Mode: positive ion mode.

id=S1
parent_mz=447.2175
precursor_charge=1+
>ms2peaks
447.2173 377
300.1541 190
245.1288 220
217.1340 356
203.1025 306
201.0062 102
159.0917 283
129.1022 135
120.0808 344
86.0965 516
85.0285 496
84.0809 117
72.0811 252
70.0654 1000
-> By mass alone: 159.0917 C10H11N2+, 129.1022 C6H13N2O+, 120.0808 C8H10N+, 86.0965 C5H12N+, 85.0285 C4H5O2+, 84.0809 C5H10N+, 72.0811 C4H10N+, 70.0654 C4H8N+. Commonly read as 159.0917 (tryptophan immonium), 120.0808 (phenylalanine immonium), 86.0965 (leucine or isoleucine immonium), though other structures fit. No formula scored well. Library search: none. Eluted at 67 s.

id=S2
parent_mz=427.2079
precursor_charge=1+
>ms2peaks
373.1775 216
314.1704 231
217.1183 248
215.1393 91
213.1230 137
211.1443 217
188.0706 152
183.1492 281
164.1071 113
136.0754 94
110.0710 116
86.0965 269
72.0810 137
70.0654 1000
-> Tentative composition C20H31N2O8+. This scan alone may not settle the call. Eluted at 67 s.
Peak assignments: 373.1775 = C20H25N2O5+ (loss of 3 H2O); 217.1183 = C9H17N2O4+; 215.1393 = C10H19N2O3+; 213.1230 = C10H17N2O3+; 211.1443 = C11H19N2O2+; 188.0706 = C11H10NO2+; 183.1492 = C10H19N2O+; 164.1071 = C10H14NO+; 136.0754 = C8H10NO+; 86.0965 = C5H12N+; 72.0810 = C4H10N+; 70.0654 = C4H8N+

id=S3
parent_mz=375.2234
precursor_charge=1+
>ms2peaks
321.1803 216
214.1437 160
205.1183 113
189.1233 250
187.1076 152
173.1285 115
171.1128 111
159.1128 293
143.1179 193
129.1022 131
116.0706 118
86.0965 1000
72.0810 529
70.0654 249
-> Tentative composition C16H31N4O6+. Eluted at 68 s.
Peak assignments: 214.1437 = C11H20NO3+; 205.1183 = C8H17N2O4+; 189.1233 = C8H17N2O3+; 187.1076 = C8H15N2O3+; 173.1285 = C8H17N2O2+; 171.1128 = C8H15N2O2+; 159.1128 = C7H15N2O2+; 143.1179 = C7H15N2O+; 129.1022 = C6H13N2O+; 116.0706 = C5H10NO2+; 86.0965 = C5H12N+; 72.0810 = C4H10N+; 70.0654 = C4H8N+

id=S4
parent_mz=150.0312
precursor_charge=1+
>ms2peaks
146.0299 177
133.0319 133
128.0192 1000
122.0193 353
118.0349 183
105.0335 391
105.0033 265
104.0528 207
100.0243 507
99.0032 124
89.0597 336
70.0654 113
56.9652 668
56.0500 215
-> Mass differences fit HPO3 to 70.0654. By mass alone: 89.0597 C4H9O2+, 70.0654 C4H8N+, 56.0500 C3H6N+. Commonly read as 89.0597 (polyethylene glycol unit), though other structures fit. No formula scored well. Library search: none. Eluted at 69 s.

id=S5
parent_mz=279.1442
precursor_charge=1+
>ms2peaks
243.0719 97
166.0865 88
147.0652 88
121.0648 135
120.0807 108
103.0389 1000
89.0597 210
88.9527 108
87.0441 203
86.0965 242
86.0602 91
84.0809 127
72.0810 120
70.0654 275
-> By mass alone: 120.0807 C8H10N+, 103.0389 C4H7O3+, 89.0597 C4H9O2+, 87.0441 C4H7O2+, 86.0965 C5H12N+, 86.0602 C4H8NO+, 84.0809 C5H10N+, 72.0810 C4H10N+, 70.0654 C4H8N+. Commonly read as 89.0597 (polyethylene glycol unit), 86.0965 (leucine or isoleucine immonium), 70.0654 (proline immonium), though other structures fit. No formula scored well. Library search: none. Eluted at 70 s.

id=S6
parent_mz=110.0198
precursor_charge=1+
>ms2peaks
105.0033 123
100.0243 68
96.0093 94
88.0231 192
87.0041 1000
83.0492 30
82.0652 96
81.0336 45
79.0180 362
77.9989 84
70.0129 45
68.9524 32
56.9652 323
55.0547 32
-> Probably not a sample metabolite as such: magnesium adduct ion, MgC2H4N3O+. This scan alone may not settle the call. Eluted at 70 s.

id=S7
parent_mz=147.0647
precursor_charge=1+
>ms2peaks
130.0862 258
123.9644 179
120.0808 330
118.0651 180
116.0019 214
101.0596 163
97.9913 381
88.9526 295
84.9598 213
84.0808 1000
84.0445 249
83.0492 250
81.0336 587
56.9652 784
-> Mass differences fit CH2O2 to 101.0596, CH2O2 + H2O to 83.0492. By mass alone: 101.0596 C5H9O2+, 84.0808 C5H10N+, 84.0445 C4H6NO+, 83.0492 C5H7O+, 81.0336 C5H5O+. Commonly read as 84.0808 (lysine or pipecolate immonium), 84.0445 (glutamate or glutamine fragment), though other structures fit. No formula scored well. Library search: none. Eluted at 71 s.

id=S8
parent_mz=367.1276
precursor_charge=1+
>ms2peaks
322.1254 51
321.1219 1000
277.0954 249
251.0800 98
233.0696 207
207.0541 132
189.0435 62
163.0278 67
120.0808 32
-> Mass differences fit CH2O2 to 321.1219. Tentative formulas, best first: C12H23N4O7S+ (score 0.23, explains 93%). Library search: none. Eluted at 71 s.

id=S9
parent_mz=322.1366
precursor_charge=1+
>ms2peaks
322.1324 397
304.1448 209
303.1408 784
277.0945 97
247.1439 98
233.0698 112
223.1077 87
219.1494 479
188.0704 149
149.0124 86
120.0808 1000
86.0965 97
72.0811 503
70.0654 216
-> By mass alone: 120.0808 C8H10N+, 86.0965 C5H12N+, 72.0811 C4H10N+, 70.0654 C4H8N+. Commonly read as 120.0808 (phenylalanine immonium), 70.0654 (proline immonium), though other structures fit. Tentative formulas, best first: C16H21FN3OS+ (score 0.21, explains 59%). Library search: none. Eluted at 71 s.

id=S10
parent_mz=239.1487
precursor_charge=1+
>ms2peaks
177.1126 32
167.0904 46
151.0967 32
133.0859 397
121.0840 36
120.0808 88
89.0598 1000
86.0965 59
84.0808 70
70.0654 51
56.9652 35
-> Tentatively pentaethylene glycol, OCCOCCOCCOCCOCCO (C10H22O6, [M+H]+). Eluted at 72 s.
Ranked candidates for C10H22O6 [M+H]+: pentaethylene glycol, OCCOCCOCCOCCOCCO 0.63; 4-[2-[2-(2-hydroxyethoxy)ethoxy]ethoxy]butane-1,3-diol, OCCOCCOCCOCC(O)CCO 0.04; 2-[2-[1-[2-(2-hydroxyethoxy)ethoxy]ethoxy]ethoxy]ethanol, CC(OCCOCCO)OCCOCCO 0.04; other 0.29
Peak assignments: 89.0598 = C4H9O2+

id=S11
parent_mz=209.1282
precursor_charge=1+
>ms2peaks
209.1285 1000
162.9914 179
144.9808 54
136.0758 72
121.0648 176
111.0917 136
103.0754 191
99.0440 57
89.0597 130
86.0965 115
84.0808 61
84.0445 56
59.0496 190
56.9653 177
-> Tentative composition C11H17N2O2+. Eluted at 73 s.
Peak assignments: 209.1285 = C11H17N2O2+ precursor; 136.0758 = C8H10NO+ (loss of C3H7NO); 121.0648 = C8H9O+ (loss of C3H8N2O); 111.0917 = C6H11N2+ (loss of C5H6O2); 103.0754 = C5H11O2+; 99.0440 = C5H7O2+; 86.0965 = C5H12N+; 84.0808 = C5H10N+; 84.0445 = C4H6NO+; 59.0496 = C3H7O+

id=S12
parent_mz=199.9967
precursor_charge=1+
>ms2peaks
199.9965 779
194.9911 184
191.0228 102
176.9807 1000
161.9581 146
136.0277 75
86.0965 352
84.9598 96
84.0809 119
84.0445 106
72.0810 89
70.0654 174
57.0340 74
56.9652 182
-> Probably not a sample metabolite as such: iron adduct ion, FeC2H9N4O2Na+. This scan alone may not settle the call. Eluted at 73 s.

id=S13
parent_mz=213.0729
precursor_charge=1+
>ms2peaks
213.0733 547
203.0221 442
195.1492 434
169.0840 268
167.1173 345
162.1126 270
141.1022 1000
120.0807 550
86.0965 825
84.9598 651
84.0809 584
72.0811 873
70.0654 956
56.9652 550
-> Mass differences fit CO2 to 169.0840. By mass alone: 120.0807 C8H10N+. Commonly read as 120.0807 (phenylalanine immonium), though other structures fit. No formula scored well. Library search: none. Eluted at 74 s.

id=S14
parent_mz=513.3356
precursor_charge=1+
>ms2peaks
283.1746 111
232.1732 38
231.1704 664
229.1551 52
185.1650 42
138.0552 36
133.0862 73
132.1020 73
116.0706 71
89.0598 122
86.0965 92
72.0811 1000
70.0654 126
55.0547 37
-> By mass alone: 132.1020 C6H14NO2+, 116.0706 C5H10NO2+, 89.0598 C4H9O2+, 86.0965 C5H12N+, 72.0811 C4H10N+, 70.0654 C4H8N+. No formula scored well. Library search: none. Eluted at 74 s.

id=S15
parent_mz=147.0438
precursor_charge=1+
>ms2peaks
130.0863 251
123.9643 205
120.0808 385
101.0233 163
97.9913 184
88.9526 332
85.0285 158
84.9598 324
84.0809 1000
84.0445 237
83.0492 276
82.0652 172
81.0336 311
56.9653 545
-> By mass alone: 84.0809 C5H10N+, 84.0445 C4H6NO+, 83.0492 C5H7O+, 82.0652 C5H8N+, 81.0336 C5H5O+. Commonly read as 84.0809 (lysine or pipecolate immonium), 84.0445 (glutamate or glutamine fragment), though other structures fit. No formula scored well. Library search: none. Eluted at 75 s.

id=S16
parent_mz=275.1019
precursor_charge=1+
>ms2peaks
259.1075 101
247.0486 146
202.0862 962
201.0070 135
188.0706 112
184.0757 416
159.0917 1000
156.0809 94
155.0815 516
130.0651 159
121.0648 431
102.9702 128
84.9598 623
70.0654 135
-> By mass alone: 159.0917 C10H11N2+, 156.0809 C11H10N+, 155.0815 C7H11N2O2+, 130.0651 C9H8N+, 121.0648 C8H9O+, 70.0654 C4H8N+. Commonly read as 159.0917 (tryptophan immonium), 130.0651 (indole methylene), though other structures fit. No formula scored well. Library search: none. Eluted at 75 s.

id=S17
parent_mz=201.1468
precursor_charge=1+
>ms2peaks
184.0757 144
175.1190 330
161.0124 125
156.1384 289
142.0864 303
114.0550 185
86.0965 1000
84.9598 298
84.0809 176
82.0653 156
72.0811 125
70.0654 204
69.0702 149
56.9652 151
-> By mass alone: 156.1384 C9H18NO+, 142.0864 C7H12NO2+. No formula scored well. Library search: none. Eluted at 76 s.

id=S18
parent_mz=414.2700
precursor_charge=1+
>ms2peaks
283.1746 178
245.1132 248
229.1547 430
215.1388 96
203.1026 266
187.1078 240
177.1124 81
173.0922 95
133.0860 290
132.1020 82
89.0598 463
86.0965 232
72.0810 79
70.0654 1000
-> By mass alone: 173.0922 C7H13N2O3+, 132.1020 C6H14NO2+, 89.0598 C4H9O2+, 86.0965 C5H12N+, 72.0810 C4H10N+, 70.0654 C4H8N+. Commonly read as 89.0598 (polyethylene glycol unit), 86.0965 (leucine or isoleucine immonium), 70.0654 (proline immonium), though other structures fit. Tentative formulas, best first: C19H36N5O5+ (score 0.09, explains 95%). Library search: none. Eluted at 76 s.

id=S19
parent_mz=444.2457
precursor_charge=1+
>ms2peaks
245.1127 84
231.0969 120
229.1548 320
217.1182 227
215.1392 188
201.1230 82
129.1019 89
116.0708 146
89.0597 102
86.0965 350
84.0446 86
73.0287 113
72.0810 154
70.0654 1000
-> Likely formula C19H33N5O7 ([M+H]+, ion C19H34N5O7+). This scan alone may not settle the call. Eluted at 77 s.
Peak assignments: 245.1127 = C10H17N2O5+; 231.0969 = C9H15N2O5+; 229.1548 = C11H21N2O3+; 217.1182 = C9H17N2O4+; 215.1392 = C10H19N2O3+; 201.1230 = C9H17N2O3+; 129.1019 = C6H13N2O+; 116.0708 = C5H10NO2+; 89.0597 = C4H9O2+; 86.0965 = C5H12N+; 84.0446 = C4H6NO+; 73.0287 = C3H5O2+; 72.0810 = C4H10N+; 70.0654 = C4H8N+

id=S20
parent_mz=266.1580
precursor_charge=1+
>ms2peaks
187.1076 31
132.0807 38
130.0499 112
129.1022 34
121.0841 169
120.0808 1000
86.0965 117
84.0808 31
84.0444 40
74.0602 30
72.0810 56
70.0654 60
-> Tentatively Valylphenylalanine, CC(C)C(N)C(=O)NC(Cc1ccccc1)C(=O)O or a related isomer (C14H20N2O3, [M+H]+). Likely class: Carboxylic acids and derivatives. The selected precursor is its M+1 isotope peak. Eluted at 78 s.

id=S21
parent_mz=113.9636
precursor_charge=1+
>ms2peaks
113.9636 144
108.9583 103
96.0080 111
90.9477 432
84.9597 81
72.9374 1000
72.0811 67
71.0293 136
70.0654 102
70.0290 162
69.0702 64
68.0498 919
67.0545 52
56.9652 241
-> Probably not a sample metabolite as such: iron adduct ion, FeC2H4NO+. Eluted at 78 s.

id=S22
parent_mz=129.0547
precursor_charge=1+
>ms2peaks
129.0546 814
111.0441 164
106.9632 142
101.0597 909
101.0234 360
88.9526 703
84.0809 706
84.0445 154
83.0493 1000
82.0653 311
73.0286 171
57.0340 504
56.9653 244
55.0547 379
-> Mass differences fit CO to 101.0597, C2H4 to 101.0234, CH2O2 to 83.0493, C2H2O3 to 55.0547. By mass alone: 111.0441 C6H7O2+, 101.0597 C5H9O2+, 101.0234 C4H5O3+, 84.0445 C4H6NO+, 83.0493 C5H7O+, 73.0286 C3H5O2+, 57.0340 C3H5O+, 55.0547 C4H7+. Commonly read as 84.0445 (glutamate or glutamine fragment), though other structures fit. No formula scored well. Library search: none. Eluted at 79 s.

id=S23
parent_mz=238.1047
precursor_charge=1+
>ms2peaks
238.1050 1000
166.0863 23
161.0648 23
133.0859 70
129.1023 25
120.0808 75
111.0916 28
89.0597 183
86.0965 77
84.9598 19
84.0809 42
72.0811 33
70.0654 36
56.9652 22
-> Tentative composition C10H17NNaO4+. Another ion of the same compound would help confirm this. Eluted at 80 s.
Peak assignments: 238.1050 = C10H17NNaO4+ precursor; 166.0863 = C9H12NO2+ (loss of CH5NaO2); 120.0808 = C8H10N+; 89.0597 = C4H9O2+; 86.0965 = C5H12N+; 84.0809 = C5H10N+; 72.0811 = C4H10N+; 70.0654 = C4H8N+

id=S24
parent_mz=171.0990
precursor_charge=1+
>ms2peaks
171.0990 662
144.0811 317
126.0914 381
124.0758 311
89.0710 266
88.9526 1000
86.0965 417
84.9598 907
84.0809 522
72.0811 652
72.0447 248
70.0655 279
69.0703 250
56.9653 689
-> By mass alone: 126.0914 C7H12NO+, 124.0758 C7H10NO+. No formula scored well. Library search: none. Eluted at 82 s.

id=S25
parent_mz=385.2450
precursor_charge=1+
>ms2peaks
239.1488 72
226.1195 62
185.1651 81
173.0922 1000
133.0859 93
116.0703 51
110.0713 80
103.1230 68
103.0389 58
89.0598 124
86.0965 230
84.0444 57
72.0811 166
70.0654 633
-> Likely formula C18H32N4O5 ([M+H]+, ion C18H33N4O5+). Eluted at 85 s.
Ranked candidates for C18H32N4O5 [M+H]+: CC(C)CC(NC(=O)C(N)C(C)C)C(=O)N1CCCC1C(=O)NCC(=O)O 0.11; CCC(C)C(NC(=O)C(N)C(C)C)C(=O)N1CCCC1C(=O)NCC(=O)O (in silico) 0.04; other 0.85
Peak assignments: 226.1195 = C10H16N3O3+; 185.1651 = C10H21N2O+; 173.0922 = C7H13N2O3+; 116.0703 = C5H10NO2+; 110.0713 = C5H8N3+; 103.1230 = C5H15N2+; 103.0389 = C4H7O3+; 86.0965 = C5H12N+; 84.0444 = C4H6NO+; 72.0811 = C4H10N+; 70.0654 = C4H8N+

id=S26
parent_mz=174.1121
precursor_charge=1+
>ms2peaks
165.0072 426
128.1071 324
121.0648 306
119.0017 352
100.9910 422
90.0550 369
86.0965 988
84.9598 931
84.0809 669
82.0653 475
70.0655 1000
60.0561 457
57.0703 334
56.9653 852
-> Likely formula C8H15NO3 ([M+H]+, ion C8H16NO3+). Eluted at 85 s.
Peak assignments: 128.1071 = C7H14NO+ (loss of CH2O2); 121.0648 = C8H9O+ (loss of 2 H2O + NH3); 90.0550 = C3H8NO2+ (loss of C5H8O); 86.0965 = C5H12N+ (loss of C3H4O3); 84.0809 = C5H10N+ (loss of C3H6O3); 82.0653 = C5H8N+ (loss of C3H8O3); 70.0655 = C4H8N+; 57.0703 = C4H9+

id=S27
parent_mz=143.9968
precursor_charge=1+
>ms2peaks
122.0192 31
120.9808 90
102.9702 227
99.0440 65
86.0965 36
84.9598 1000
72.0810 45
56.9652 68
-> Likely inorganic or metal-containing ion. Eluted at 87 s.

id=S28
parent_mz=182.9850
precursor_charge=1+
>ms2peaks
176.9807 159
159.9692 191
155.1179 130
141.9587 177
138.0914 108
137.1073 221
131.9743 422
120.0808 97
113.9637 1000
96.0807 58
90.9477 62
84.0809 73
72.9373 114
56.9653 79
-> Likely inorganic or metal-containing ion. Eluted at 88 s.

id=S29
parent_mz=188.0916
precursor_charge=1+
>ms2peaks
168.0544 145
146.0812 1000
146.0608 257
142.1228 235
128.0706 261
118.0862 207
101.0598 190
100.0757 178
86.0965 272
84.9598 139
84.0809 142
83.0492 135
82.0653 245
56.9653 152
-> Likely formula C8H13NO4 ([M+H]+, ion C8H14NO4+). Eluted at 88 s.
Peak assignments: 146.0812 = C6H12NO3+ (loss of C2H2O); 128.0706 = C6H10NO2+ (loss of C2H4O2); 118.0862 = C5H12NO2+ (loss of C3H2O2); 101.0598 = C5H9O2+ (loss of C3H5NO2); 100.0757 = C5H10NO+ (loss of C3H4O3); 86.0965 = C5H12N+; 84.0809 = C5H10N+; 83.0492 = C5H7O+; 82.0653 = C5H8N+

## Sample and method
Organism: Homo sapiens
Mass spectrometer: Q Exactive
Study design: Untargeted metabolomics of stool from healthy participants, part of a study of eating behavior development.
Extract: ethanol-water (9:1)
Clinical group: healthy
Material: stool
Method: C18 RP-UHPLC, Q Exactive, positive mode
Title: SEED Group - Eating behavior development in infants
